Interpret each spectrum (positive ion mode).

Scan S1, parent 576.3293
strong (>30%): 86.097 [C5H12N+] 184.073 [C5H15NO4P+] 576.330 [C28H51NO9P+ (precursor)]
medium (5-30%): 60.082 [C3H10N+] 71.074 104.107 [C5H14NO+] 125.000 [C2H6O4P+]
weak (<5%): 67.055 143.971 289.039
Likely formula C28H50NO9P ([M+H]+, ion C28H51NO9P+). Confidence 0.96. RT = 397 s

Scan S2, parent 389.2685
strong (>30%): 335.236 353.247 371.258 [C24H35O3+] 389.269 [C24H37O4+ (precursor)]
medium (5-30%): 81.071 [C6H9+] 93.070 [C7H9+] 95.086 [C7H11+] 105.070 [C8H9+] 145.101 [C11H13+] 157.102 [C12H13+]
Ion formula C24H37O4+; adduct and structure open. Confidence 1.00. RT = 398 s.
Candidates, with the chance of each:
- CC(CCC(=O)O)C1CCC2C3C(=O)C(O)C4CC(O)CCC4(C)C3CCC12C as [M+H-H2O]+ 30%
- 9(11),(5beta)-Cholenic acid-3alpha-ol-12-one, CC(CCC(=O)O)C1CCC2C3CCC4CC(O)CCC4(C)C3=CC(=O)C12C as [M+H]+ 7%
- 3beta-Hydroxy-11-oxo-5beta-chol-8-en-24-oic Acid, CC(CCC(=O)O)C1CCC2C3=C(C(=O)CC21C)C1(C)CCC(O)CC1CC3 as [M+H]+ 5%
- 3,6-Diketocholanic acid, CC(CCC(=O)O)C1CCC2C3CC(=O)C4CC(=O)CCC4(C)C3CCC12C as [M+H]+ 4%
- other 54%

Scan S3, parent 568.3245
strong (>30%): 86.097 [C5H12N+] 104.107 [C5H14NO+] 184.073 [C5H15NO4P+] 568.325 [C26H51NO10P+ (precursor)]
medium (5-30%): 58.066 [C3H8N+] 59.074 60.082 [C3H10N+] 71.074 125.000 [C2H6O4P+]
weak (<5%): 256.095
A weak lead: PC 18:1;O2, C26H50NO10P, [M+H]+. Confidence 0.67. RT = 398 s

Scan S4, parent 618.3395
strong (>30%): 60.082 [C3H10N+] 86.097 [C5H12N+] 104.107 [C5H14NO+] 125.000 [C2H6O4P+] 184.073 [C5H15NO4P+] 618.341 [C30H53NO10P+ (precursor)]
medium (5-30%): 71.074 258.110 [C8H21NO6P+]
weak (<5%): 69.059 288.151
Likely formula C30H52NO10P ([M+H]+, ion C30H53NO10P+). Confidence 0.75. RT = 399 s

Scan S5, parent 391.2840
strong (>30%): 81.071 [C6H9+] 105.070 [C8H9+] 133.101 [C10H13+] 159.117 [C12H15+] 355.263 373.274 391.284 [C24H39O4+ (precursor)]
medium (5-30%): 93.070 [C7H9+] 95.086 [C7H11+] 145.101 [C11H13+]
Ion formula C24H39O4+; adduct and structure open. Confidence 1.00. RT = 404 s

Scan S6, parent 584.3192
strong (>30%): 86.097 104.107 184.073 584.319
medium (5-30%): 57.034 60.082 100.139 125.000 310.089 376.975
Small ions: 104.107 C5H14NO+, 86.097 C5H12N+, 60.082 C3H10N+, 57.034 C3H5O+. Tentative formulas, best first: C31H47NNaO8+ 0.43; C26H51NO11P+ 0.43. RT = 405 s

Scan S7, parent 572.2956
strong (>30%): 86.097 [C5H12N+] 146.982 [C2H5NaO4P+] 572.296 [C26H48NNaO9P+ (precursor)]
medium (5-30%): 55.055 [C4H7+] 71.074 71.086 [C5H11+] 81.070 [C6H9+] 104.107 [C5H14NO+] 389.231
weak (<5%): 300.012
Ion formula probably C26H48NNaO9P+. Confidence 0.54. RT = 405 s

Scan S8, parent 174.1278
strong (>30%): 174.128 [C12H16N+ (precursor)]
medium (5-30%): 118.065 [C8H8N+] 132.081 [C9H10N+] 145.088 [C10H11N+•] 159.105 [C11H13N+•]
weak (<5%): 69.058 86.097 [C5H12N+] 106.065 [C7H8N+] 130.909 146.101
Likely 2,2,4-Trimethyl-1,2-dihydroquinoline, CC1=CC(C)(C)Nc2ccccc21 (C12H15N, [M+H]+). Confidence 0.79. RT = 407 s.
Candidates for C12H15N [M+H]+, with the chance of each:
- 2,2,4-Trimethyl-1,2-dihydroquinoline, CC1=CC(C)(C)Nc2ccccc21 79%
- other 21%

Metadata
Organism: Mus musculus domesticus
Instrument: Q Exactive
Study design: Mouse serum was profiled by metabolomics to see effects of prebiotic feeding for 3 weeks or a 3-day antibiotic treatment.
Run details: material: serum
Study: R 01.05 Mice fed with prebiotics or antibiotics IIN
Keywords: Mice serum, antibiotics, prebiotics
